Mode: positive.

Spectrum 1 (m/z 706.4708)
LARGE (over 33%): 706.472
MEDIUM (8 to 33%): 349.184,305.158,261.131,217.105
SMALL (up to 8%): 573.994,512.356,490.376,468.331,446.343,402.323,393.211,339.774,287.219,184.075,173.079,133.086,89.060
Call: Fragments with one fitting formula: 133.086 C6H13O3+, 89.060 C4H9O2+. No formula scored well. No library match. RT = 4.8 min

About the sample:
Sample origin: Homo sapiens
Mass spectrometer: Q Exactive
Study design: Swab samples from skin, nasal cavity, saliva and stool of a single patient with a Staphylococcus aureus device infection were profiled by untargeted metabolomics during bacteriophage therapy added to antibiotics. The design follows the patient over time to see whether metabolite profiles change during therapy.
Time: day 18
Material: saliva swab
Extract: methanol-water (4:1)
Treatment: bacteriophage therapy with antibiotics
Method: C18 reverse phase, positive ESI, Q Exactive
Clinical group: Staphylococcus aureus device infection
Title: Bacteriophage
